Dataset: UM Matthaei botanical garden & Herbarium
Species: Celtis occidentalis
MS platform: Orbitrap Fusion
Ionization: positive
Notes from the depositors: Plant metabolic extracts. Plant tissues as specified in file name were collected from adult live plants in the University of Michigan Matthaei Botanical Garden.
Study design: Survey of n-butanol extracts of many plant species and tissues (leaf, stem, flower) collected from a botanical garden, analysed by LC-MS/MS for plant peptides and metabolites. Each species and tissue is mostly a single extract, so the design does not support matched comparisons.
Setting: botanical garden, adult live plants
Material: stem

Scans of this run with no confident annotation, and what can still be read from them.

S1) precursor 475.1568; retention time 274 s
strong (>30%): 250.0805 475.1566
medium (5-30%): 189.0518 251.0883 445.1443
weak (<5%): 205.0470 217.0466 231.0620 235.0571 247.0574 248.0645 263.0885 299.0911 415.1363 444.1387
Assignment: C22H28NaO10+; most likely C22H28O10 as [M+Na]+. No structure assigned.
Peak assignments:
- m/z 475.1566 C22H28NaO10+ (precursor)
- m/z 299.0911 C17H15O5+
- m/z 251.0883 C11H16NaO5+
- m/z 250.0805 C11H15NaO5+•
- m/z 189.0518 C9H10NaO3+

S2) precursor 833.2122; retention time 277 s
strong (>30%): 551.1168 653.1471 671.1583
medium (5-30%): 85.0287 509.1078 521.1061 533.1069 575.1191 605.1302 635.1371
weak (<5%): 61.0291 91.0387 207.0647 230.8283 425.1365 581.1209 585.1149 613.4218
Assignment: Neutral losses: C6H10O5 to 671.1583, C6H12O6 to 653.1471, C12H20O10 to 509.1078. By mass alone: 85.0287 C4H5O2+.

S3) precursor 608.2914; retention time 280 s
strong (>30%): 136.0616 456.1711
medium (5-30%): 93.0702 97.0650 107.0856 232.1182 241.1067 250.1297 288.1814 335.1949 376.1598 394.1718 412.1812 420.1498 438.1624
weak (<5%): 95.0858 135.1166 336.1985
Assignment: Ion formula C27H46NO14+; adduct and structure open. A better scan would help confirm this.
Peak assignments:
- m/z 456.1711 C17H30NO13+
- m/z 438.1624 C17H28NO12+
- m/z 420.1498 C17H26NO11+
- m/z 412.1812 C16H30NO11+
- m/z 394.1718 C16H28NO10+
- m/z 376.1598 C16H26NO9+
- m/z 288.1814 C14H26NO5+
- m/z 250.1297 C10H20NO6+
- m/z 241.1067 C12H17O5+
- m/z 232.1182 C10H18NO5+
- m/z 107.0856 C8H11+
- m/z 97.0650 C6H9O+
- m/z 93.0702 C7H9+

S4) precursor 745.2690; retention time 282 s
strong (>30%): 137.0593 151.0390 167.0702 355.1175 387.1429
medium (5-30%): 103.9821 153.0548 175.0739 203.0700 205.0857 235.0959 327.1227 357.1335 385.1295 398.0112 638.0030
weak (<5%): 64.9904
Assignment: Best ion formula, uncertain: C36H42N4NaO12+. This ion alone may not settle the call.
Peak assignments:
- m/z 205.0857 C12H13O3+
- m/z 203.0700 C12H11O3+
- m/z 175.0739 C9H12NaO2+
- m/z 167.0702 C9H11O3+
- m/z 153.0548 C8H9O3+
- m/z 151.0390 C8H7O3+
- m/z 137.0593 C8H9O2+

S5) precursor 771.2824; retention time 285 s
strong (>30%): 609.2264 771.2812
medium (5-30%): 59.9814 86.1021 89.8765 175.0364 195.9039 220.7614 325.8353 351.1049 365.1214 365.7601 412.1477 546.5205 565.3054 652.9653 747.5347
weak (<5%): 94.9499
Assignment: Ion formula C37H48NaO16+; adduct and structure open. A better scan would help confirm this.

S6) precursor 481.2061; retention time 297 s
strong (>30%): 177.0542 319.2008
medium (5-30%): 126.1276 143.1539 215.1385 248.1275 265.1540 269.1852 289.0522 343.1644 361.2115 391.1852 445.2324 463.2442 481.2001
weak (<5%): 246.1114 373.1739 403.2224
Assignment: Best ion formula, uncertain: C22H34NaO10+. A better scan would help confirm this.

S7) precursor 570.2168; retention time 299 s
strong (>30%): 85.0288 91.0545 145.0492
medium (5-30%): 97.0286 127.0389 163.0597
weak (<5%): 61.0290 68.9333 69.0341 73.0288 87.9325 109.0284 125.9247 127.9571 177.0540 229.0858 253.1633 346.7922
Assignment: [M+NH4]+ of C26H32O13; a weak lead is O=C(OCc1ccccc1)c1ccccc1OC1OC(COC2OC(CO)C(O)C(O)C2O)C(O)C(O)C1O or something close to it.
Ranked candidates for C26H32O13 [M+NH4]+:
- O=C(OCc1ccccc1)c1ccccc1OC1OC(COC2OC(CO)C(O)C(O)C2O)C(O)C(O)C1O, p=18%
- other, p=82%
Peak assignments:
- m/z 163.0597 C6H11O5+
- m/z 145.0492 C6H9O4+
- m/z 127.0389 C6H7O3+
- m/z 97.0286 C5H5O2+
- m/z 91.0545 C7H7+
- m/z 85.0288 C4H5O2+

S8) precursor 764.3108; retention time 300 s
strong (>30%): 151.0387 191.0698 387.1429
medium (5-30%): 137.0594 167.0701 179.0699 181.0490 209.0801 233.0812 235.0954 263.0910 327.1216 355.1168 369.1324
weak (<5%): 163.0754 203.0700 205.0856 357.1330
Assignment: [M+NH4]+ of C37H46O16; a weak lead is COc1cc(C2OC(c3cc(OC)c(OC(CO)C(O)c4ccc(OC5OC(CO)C(O)C(O)C5O)c(OC)c4)c(OC)c3)C3COCC23)ccc1O or something close to it. Likely class: Lignan glycosides.
Peak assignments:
- m/z 387.1429 C21H23O7+
- m/z 369.1324 C21H21O6+
- m/z 357.1330 C20H21O6+
- m/z 355.1168 C20H19O6+
- m/z 327.1216 C19H19O5+
- m/z 263.0910 C14H15O5+
- m/z 233.0812 C13H13O4+
- m/z 209.0801 C11H13O4+
- m/z 205.0856 C12H13O3+
- m/z 203.0700 C12H11O3+
- m/z 191.0698 C11H11O3+
- m/z 181.0490 C9H9O4+
- m/z 179.0699 C10H11O3+
- m/z 167.0701 C9H11O3+
- m/z 163.0754 C10H11O2+
- m/z 151.0387 C8H7O3+
- m/z 137.0594 C8H9O2+

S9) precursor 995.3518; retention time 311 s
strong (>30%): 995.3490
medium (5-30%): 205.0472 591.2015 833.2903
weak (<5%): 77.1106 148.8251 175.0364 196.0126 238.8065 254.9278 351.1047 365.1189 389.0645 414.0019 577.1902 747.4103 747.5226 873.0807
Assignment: C48H60NaO21+; most likely C48H60O21 as [M+Na]+. No structure assigned. A better scan would help confirm this.
Peak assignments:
- m/z 995.3490 C48H60NaO21+ (precursor)
- m/z 833.2903 C40H49O19+
- m/z 365.1189 C25H17O3+
- m/z 351.1047 C15H20NaO8+
- m/z 205.0472 C9H10NaO4+
- m/z 175.0364 C8H8NaO3+

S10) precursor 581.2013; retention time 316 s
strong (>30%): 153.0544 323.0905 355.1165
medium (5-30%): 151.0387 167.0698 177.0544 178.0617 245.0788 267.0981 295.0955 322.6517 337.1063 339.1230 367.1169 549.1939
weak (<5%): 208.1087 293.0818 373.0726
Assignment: Best ion formula, uncertain: C31H33O11+. A better scan would help confirm this.
Peak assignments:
- m/z 373.0726 C22H13O6+
- m/z 367.1169 C21H19O6+
- m/z 355.1165 C20H19O6+
- m/z 339.1230 C20H19O5+
- m/z 337.1063 C20H17O5+
- m/z 323.0905 C19H15O5+
- m/z 295.0955 C18H15O4+
- m/z 293.0818 C18H13O4+
- m/z 177.0544 C10H9O3+
- m/z 167.0698 C9H11O3+
- m/z 153.0544 C8H9O3+
- m/z 151.0387 C8H7O3+

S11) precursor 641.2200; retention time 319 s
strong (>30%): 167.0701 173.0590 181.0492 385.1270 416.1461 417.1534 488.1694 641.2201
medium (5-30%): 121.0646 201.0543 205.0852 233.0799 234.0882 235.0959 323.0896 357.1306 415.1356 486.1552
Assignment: Best ion formula, uncertain: C33H37O13+.
Peak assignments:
- m/z 641.2201 C33H37O13+ (precursor)
- m/z 488.1694 C25H28O10+•
- m/z 417.1534 C22H25O8+
- m/z 416.1461 C22H24O8+•
- m/z 385.1270 C21H21O7+
- m/z 235.0959 C13H15O4+
- m/z 234.0882 C13H14O4+•
- m/z 233.0799 C13H13O4+
- m/z 205.0852 C12H13O3+
- m/z 201.0543 C12H9O3+
- m/z 181.0492 C9H9O4+
- m/z 173.0590 C11H9O2+
- m/z 167.0701 C9H11O3+
- m/z 121.0646 C8H9O+

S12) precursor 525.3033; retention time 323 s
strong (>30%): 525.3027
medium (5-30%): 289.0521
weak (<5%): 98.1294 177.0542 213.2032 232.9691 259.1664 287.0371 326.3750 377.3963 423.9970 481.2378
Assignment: C26H46NaO9+; most likely C26H46O9 as [M+Na]+. No structure assigned.
Peak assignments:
- m/z 525.3027 C26H46NaO9+ (precursor)
- m/z 289.0521 C9H14NaO9+
- m/z 287.0371 C9H12NaO9+
- m/z 259.1664 C15H24NaO2+
- m/z 177.0542 C10H9O3+

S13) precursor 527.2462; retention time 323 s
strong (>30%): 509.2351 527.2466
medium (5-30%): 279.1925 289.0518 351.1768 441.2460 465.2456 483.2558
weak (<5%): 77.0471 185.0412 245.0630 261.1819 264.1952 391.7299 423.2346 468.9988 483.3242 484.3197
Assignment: C24H40NaO11+; most likely C24H40O11 as [M+Na]+. No structure assigned.
Peak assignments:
- m/z 527.2466 C24H40NaO11+ (precursor)
- m/z 509.2351 C24H38NaO10+
- m/z 483.2558 C23H40NaO9+
- m/z 465.2456 C23H38NaO8+
- m/z 441.2460 C21H38NaO8+
- m/z 351.1768 C17H28NaO6+
- m/z 289.0518 C9H14NaO9+
- m/z 279.1925 C15H28NaO3+
- m/z 261.1819 C15H26NaO2+
- m/z 245.0630 C8H14NaO7+

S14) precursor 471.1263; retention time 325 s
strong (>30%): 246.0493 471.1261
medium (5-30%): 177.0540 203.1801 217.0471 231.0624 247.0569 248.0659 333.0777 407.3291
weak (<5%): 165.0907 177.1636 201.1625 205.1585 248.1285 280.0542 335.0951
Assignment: C22H24NaO10+; most likely C22H24O10 as [M+Na]+. No structure assigned.
Peak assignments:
- m/z 471.1261 C22H24NaO10+ (precursor)
- m/z 333.0777 C20H13O5+
- m/z 247.0569 C11H12NaO5+
- m/z 246.0493 C11H11NaO5+•
- m/z 231.0624 C11H12NaO4+
- m/z 217.0471 C10H10NaO4+
- m/z 177.0540 C10H9O3+

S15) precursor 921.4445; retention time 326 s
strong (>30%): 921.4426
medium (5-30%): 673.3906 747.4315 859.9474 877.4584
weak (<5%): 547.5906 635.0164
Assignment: Best ion formula, uncertain: C45H70NaO18+.
Peak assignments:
- m/z 921.4426 C45H70NaO18+ (precursor)
- m/z 877.4584 C44H70NaO16+
- m/z 673.3906 C36H58NaO10+

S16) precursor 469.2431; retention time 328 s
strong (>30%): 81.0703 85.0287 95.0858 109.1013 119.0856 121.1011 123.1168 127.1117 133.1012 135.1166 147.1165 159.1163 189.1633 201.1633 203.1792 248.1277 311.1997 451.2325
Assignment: Best ion formula, uncertain: C24H37O9+. This ion alone may not settle the call.
Peak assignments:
- m/z 451.2325 C24H35O8+
- m/z 311.1997 C21H27O2+
- m/z 203.1792 C15H23+
- m/z 201.1633 C15H21+
- m/z 189.1633 C14H21+
- m/z 159.1163 C12H15+
- m/z 147.1165 C11H15+
- m/z 135.1166 C10H15+
- m/z 133.1012 C10H13+
- m/z 127.1117 C8H15O+
- m/z 123.1168 C9H15+
- m/z 121.1011 C9H13+
- m/z 119.0856 C9H11+
- m/z 109.1013 C8H13+
- m/z 95.0858 C7H11+
- m/z 85.0287 C4H5O2+
- m/z 81.0703 C6H9+

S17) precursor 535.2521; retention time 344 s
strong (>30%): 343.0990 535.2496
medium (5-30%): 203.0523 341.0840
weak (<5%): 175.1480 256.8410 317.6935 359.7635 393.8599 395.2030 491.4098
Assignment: Best ion formula, uncertain: C26H40NaO10+. A better scan would help confirm this.
Peak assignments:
- m/z 535.2496 C26H40NaO10+ (precursor)
- m/z 395.2030 C19H32NaO7+
- m/z 343.0990 C13H20NaO9+
- m/z 341.0840 C13H18NaO9+
- m/z 203.0523 C6H12NaO6+

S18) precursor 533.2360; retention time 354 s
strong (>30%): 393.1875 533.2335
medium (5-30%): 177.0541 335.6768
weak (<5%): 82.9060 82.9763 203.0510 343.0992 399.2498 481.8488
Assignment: Best ion formula, uncertain: C26H38NaO10+.
Peak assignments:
- m/z 533.2335 C26H38NaO10+ (precursor)
- m/z 399.2498 C23H36NaO4+
- m/z 393.1875 C19H30NaO7+
- m/z 343.0992 C13H20NaO9+
- m/z 177.0541 C10H9O3+

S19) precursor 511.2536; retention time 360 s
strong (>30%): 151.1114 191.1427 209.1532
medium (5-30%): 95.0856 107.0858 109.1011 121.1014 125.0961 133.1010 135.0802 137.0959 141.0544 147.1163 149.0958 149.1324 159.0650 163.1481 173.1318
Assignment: C26H39O10+; most likely C26H38O10 as [M+H]+. No structure assigned. A better scan would help confirm this.
Ranked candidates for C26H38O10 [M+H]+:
- CC1(COC2OC(COC(=O)CC(=O)O)C(O)C(O)C2O)CCCC2(C)C3CCC(=O)C=C3CCC12 (in silico), p=12%
- other, p=88%
Peak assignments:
- m/z 209.1532 C13H21O2+
- m/z 191.1427 C13H19O+
- m/z 173.1318 C13H17+
- m/z 163.1481 C12H19+
- m/z 159.0650 C7H11O4+
- m/z 151.1114 C10H15O+
- m/z 149.1324 C11H17+
- m/z 149.0958 C10H13O+
- m/z 147.1163 C11H15+
- m/z 141.0544 C7H9O3+
- m/z 137.0959 C9H13O+
- m/z 135.0802 C9H11O+
- m/z 133.1010 C10H13+
- m/z 125.0961 C8H13O+
- m/z 121.1014 C9H13+
- m/z 109.1011 C8H13+
- m/z 107.0858 C8H11+
- m/z 95.0856 C7H11+

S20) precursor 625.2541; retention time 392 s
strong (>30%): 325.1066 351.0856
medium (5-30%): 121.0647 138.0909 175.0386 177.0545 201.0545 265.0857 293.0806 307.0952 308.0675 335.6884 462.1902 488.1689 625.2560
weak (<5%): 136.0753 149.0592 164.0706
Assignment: [M+H]+ of C36H36N2O8; probably Grossamide or its isomer, COc1cc(C2Oc3c(OC)cc(C=CC(=O)NCCc4ccc(O)cc4)cc3C2C(=O)NCCc2ccc(O)cc2)ccc1O or a near isomer. Likely class: 2-arylbenzofuran flavonoids.
Ranked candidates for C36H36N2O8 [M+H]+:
- Grossamide or its isomer, COc1cc(C2Oc3c(OC)cc(C=CC(=O)NCCc4ccc(O)cc4)cc3C2C(=O)NCCc2ccc(O)cc2)ccc1O, p=36%
- COc1cc(C=C(C(=O)NCCc2ccc(O)cc2)C(=Cc2ccc(O)c(OC)c2)C(=O)NCCc2ccc(O)cc2)ccc1O, p=5%
- COc1cc(O)cc(C2Oc3c(OC)cc(C=CC(=O)NCCc4ccc(O)cc4)cc3C2C(=O)NCCc2ccc(O)cc2)c1, p=3%
- other, p=56%
Peak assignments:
- m/z 625.2560 C36H37N2O8+ (precursor)
- m/z 488.1689 C28H26NO7+
- m/z 462.1902 C27H28NO6+
- m/z 351.0856 C20H15O6+
- m/z 325.1066 C19H17O5+
- m/z 308.0675 C18H12O5+•
- m/z 293.0806 C18H13O4+
- m/z 265.0857 C17H13O3+
- m/z 201.0545 C12H9O3+
- m/z 177.0545 C10H9O3+
- m/z 175.0386 C10H7O3+
- m/z 164.0706 C9H10NO2+
- m/z 149.0592 C9H9O2+
- m/z 138.0909 C8H12NO+
- m/z 136.0753 C8H10NO+
- m/z 121.0647 C8H9O+

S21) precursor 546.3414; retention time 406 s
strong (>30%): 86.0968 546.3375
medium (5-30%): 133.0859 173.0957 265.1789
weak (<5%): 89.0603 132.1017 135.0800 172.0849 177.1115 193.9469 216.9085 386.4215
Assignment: Best ion formula, uncertain: C31H48NO7+.
Peak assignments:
- m/z 546.3375 C31H48NO7+ (precursor)
- m/z 265.1789 C16H25O3+
- m/z 173.0957 C12H13O+
- m/z 135.0800 C9H11O+
- m/z 132.1017 C6H14NO2+
- m/z 86.0968 C5H12N+

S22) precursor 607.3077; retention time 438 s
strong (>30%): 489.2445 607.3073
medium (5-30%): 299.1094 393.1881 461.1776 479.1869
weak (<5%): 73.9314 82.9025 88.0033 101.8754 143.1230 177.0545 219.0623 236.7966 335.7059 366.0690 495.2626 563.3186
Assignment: Best ion formula, uncertain: C30H48NaO11+.
Peak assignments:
- m/z 607.3073 C30H48NaO11+ (precursor)
- m/z 489.2445 C25H38NaO8+
- m/z 479.1869 C22H32NaO10+
- m/z 461.1776 C22H30NaO9+
- m/z 393.1881 C19H30NaO7+
- m/z 299.1094 C12H20NaO7+

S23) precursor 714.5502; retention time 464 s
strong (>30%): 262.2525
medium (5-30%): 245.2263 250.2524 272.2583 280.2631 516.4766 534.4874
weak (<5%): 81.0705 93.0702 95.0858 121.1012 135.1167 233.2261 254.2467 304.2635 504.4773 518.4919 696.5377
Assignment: A weak lead: HexCer 34:2;O3, C40H75NO9, [M+H]+.
Peak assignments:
- m/z 534.4874 C34H64NO3+
- m/z 518.4919 C34H64NO2+
- m/z 516.4766 C34H62NO2+
- m/z 504.4773 C33H62NO2+
- m/z 304.2635 C20H34NO+
- m/z 280.2631 C18H34NO+
- m/z 272.2583 C16H34NO2+
- m/z 262.2525 C18H32N+
- m/z 250.2524 C17H32N+
- m/z 245.2263 C18H29+

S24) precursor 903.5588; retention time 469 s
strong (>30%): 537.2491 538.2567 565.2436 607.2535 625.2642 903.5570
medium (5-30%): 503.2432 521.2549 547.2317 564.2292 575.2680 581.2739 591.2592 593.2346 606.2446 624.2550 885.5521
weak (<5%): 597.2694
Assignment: [M+H]+ of C55H74N4O7; a weak lead is C=Cc1c(C)c2cc3nc(c4c5nc(cc6[nH]c(cc1[nH]2)c(C)c6CC)C(C)=C5C(=O)OC4(O)C(=O)OC)C(CCC(=O)OCC=C(C)CCCC(C)CCCC(C)CCCC(C)C)C3C or something close to it. Likely class: Tetrapyrroles and derivatives.
Ranked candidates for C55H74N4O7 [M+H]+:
- C=Cc1c(C)c2cc3nc(c4c5nc(cc6[nH]c(cc1[nH]2)c(C)c6CC)C(C)=C5C(=O)OC4(O)C(=O)OC)C(CCC(=O)OCC=C(C)CCCC(C)CCCC(C)CCCC(C)C)C3C, p=62%
- other, p=38%
Peak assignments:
- m/z 903.5570 C55H75N4O7+ (precursor)
- m/z 885.5521 C55H73N4O6+
- m/z 625.2642 C35H37N4O7+
- m/z 607.2535 C35H35N4O6+
- m/z 597.2694 C34H37N4O6+
- m/z 591.2592 C35H35N4O5+
- m/z 581.2739 C34H37N4O5+
- m/z 575.2680 C35H35N4O4+
- m/z 565.2436 C33H33N4O5+
- m/z 537.2491 C32H33N4O4+

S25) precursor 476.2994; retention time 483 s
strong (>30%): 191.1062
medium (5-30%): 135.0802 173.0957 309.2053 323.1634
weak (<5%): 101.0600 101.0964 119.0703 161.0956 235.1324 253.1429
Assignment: Likely CCCCOCCOCC(O)COc1ccc(C(C)(C)c2ccc(OCC3CO3)cc2)cc1 (C27H38O6, [M+NH4]+). Likely class: Benzene and substituted derivatives.
Ranked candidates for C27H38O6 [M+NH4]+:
- CCCCOCCOCC(O)COc1ccc(C(C)(C)c2ccc(OCC3CO3)cc2)cc1, p=78%
- other, p=22%
Peak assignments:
- m/z 309.2053 C18H29O4+ from *C(C)(C)c1ccc(OCC(O)COCCOCCCC)cc1
- m/z 191.1062 C12H15O2+ from *C(C)(C)c1ccc(OCC2CO2)cc1
- m/z 173.0957 C12H13O+
- m/z 135.0802 C9H11O+
